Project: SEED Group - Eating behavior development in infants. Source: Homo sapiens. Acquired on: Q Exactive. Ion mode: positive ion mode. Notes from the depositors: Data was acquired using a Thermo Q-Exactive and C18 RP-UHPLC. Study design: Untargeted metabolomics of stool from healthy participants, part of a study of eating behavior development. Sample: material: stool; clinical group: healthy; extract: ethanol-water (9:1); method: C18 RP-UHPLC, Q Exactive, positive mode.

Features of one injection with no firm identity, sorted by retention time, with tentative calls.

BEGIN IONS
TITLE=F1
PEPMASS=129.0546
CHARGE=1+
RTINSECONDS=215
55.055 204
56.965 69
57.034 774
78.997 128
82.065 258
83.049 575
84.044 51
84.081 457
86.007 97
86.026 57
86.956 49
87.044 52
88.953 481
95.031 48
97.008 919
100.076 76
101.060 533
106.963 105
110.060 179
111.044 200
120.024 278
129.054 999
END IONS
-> Neutral losses: H2O to 111.044, CO to 101.060, CH2O2 to 83.049, C2H2O3 to 55.055. Fragments with one fitting formula: 87.044 C4H7O2+, 84.044 C4H6NO+, 83.049 C5H7O+, 57.034 C3H5O+, 55.055 C4H7+.

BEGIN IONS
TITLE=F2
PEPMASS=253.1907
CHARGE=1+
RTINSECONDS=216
69.070 34 C5H9+
81.070 40 C6H9+
86.096 33
96.081 34
97.076 28
98.096 36 C6H12N+
111.092 25
122.096 853 C8H12N+
123.092 218 C7H11N2+
123.100 28
124.112 76 C8H14N+
137.107 97 C8H13N2+
138.115 171
139.086 73 C7H11N2O+
139.123 203 C8H15N2+
140.107 29
153.138 45 C9H17N2+
207.185 41 C13H23N2+ loss of CH2O2
209.201 55 C13H25N2+ loss of CO2
225.160 55 C12H21N2O2+ loss of C2H4
238.167 51
253.191 999 precursor
END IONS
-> C14H25N2O2+; most likely C14H24N2O2 as [M+H]+. No structure assigned. Class: Carboxylic acids and derivatives.

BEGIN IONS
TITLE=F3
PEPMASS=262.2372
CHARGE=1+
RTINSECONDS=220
57.070 20
70.065 48 C4H8N+
71.086 16
88.076 132 C4H10NO+
102.091 88 C5H12NO+
200.201 576 C12H26NO+ (*CCN(CCO)CCCCCCCC)
201.204 29
244.227 44 C14H30NO2+ loss of H2O
262.237 999 precursor
END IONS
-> Likely 2-[2-(2-hydroxyethoxy)ethyl-octylamino]ethanol, CCCCCCCCN(CCO)CCOCCO (C14H31NO3, [M+H]+). Class: Organonitrogen compounds.
Candidates for C14H31NO3 [M+H]+, with the chance of each: 2-[2-(2-hydroxyethoxy)ethyl-octylamino]ethanol, CCCCCCCCN(CCO)CCOCCO 70%; not listed 30%

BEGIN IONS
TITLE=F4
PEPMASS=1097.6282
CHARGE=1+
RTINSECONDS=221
67.055 215 C5H7+
79.054 586 C6H7+
81.034 999 C5H5O+
81.070 345 C6H9+
83.049 459 C5H7O+
91.054 389 C7H7+
93.070 410 C7H9+
95.049 610 C6H7O+
95.085 175 C7H11+
97.065 225 C6H9O+
99.044 157 C5H7O2+
105.070 341 C8H9+
107.049 238 C7H7O+
107.085 170 C8H11+
117.070 216 C9H9+
119.086 209 C9H11+
123.081 259 C8H11O+
131.085 345 C10H11+
133.101 212
145.101 195 C11H13+
151.075 150 C9H11O2+
157.101 180 C12H13+
END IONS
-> Tentatively OCCOCCOCCOCCOCCOCCOCCOCCOCCOCCOCCOCCOCCOCCOCCOCCOCCOCCOCCOCCOCCOCCOCCOCCO (C48H98O25, [M+Na]+). This ion alone may not settle the call.

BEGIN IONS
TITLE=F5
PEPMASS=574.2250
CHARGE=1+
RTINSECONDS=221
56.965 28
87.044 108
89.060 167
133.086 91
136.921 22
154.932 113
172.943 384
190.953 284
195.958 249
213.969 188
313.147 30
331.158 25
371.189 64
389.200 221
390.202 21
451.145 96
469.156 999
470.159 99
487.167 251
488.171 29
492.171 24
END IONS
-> Fragments with one fitting formula: 89.060 C4H9O2+, 87.044 C4H7O2+. Commonly read as 89.060 (polyethylene glycol unit), though other structures fit.

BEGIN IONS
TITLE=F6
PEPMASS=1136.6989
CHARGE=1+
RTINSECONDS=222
73.029 28
73.065 39
79.054 55 C6H7+
81.034 68 C5H5O+
81.070 28
83.049 37
87.044 279 C4H7O2+
89.060 999 C4H9O2+
91.054 26
93.070 30
95.049 41 C6H7O+
105.070 30
107.049 23
107.070 26
117.091 32
131.070 66 C6H11O3+
131.085 31
133.086 501
175.096 36
177.112 88 C8H17O4+
447.347 47 C28H47O4+
END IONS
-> Tentatively OCCOCCOCCOCCOCCOCCOCCOCCOCCOCCOCCOCCOCCOCCOCCOCCOCCOCCOCCOCCOCCOCCOCCOCCOCCO (C50H102O26, [M+NH4]+).
Candidates for C50H102O26 [M+NH4]+, with the chance of each: OCCOCCOCCOCCOCCOCCOCCOCCOCCOCCOCCOCCOCCOCCOCCOCCOCCOCCOCCOCCOCCOCCOCCOCCOCCO 65%; not listed 35%

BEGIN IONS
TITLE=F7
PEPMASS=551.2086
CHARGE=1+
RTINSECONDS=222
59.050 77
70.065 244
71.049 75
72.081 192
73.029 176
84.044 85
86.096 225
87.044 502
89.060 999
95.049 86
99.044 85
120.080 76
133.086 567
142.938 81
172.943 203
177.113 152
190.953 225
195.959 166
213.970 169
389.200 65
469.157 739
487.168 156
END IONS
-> Fragments with one fitting formula: 120.080 C8H10N+, 89.060 C4H9O2+, 87.044 C4H7O2+, 86.096 C5H12N+, 84.044 C4H6NO+, 73.029 C3H5O2+, 72.081 C4H10N+, 71.049 C4H7O+, 70.065 C4H8N+, 59.050 C3H7O+. Commonly read as 89.060 (polyethylene glycol unit), 86.096 (leucine or isoleucine immonium), 70.065 (proline immonium), though other structures fit.

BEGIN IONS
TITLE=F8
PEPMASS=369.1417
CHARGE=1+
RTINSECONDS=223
59.049 289 C3H7O+
69.070 163 C5H9+
70.065 177 C4H8N+
81.070 249 C6H9+
84.081 173 C5H10N+
86.096 295 C5H12N+
87.044 210 C4H7O2+
89.060 161
93.070 160 C7H9+
95.085 265 C7H11+
105.070 162 C8H9+
109.101 177 C8H13+
135.117 194 C10H15+
139.123 194 C8H15N2+
147.117 311 C11H15+
161.133 208 C12H17+
176.108 212 C11H14NO+
237.159 289
279.110 320 C15H16N2NaO2+ loss of C3H6O3
323.099 999 C16H16N2NaO4+ loss of C2H6O
324.105 199
369.144 668 precursor
END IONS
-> C18H22N2NaO5+; most likely C18H22N2O5 as [M+Na]+. No structure assigned. This ion alone may not settle the call.
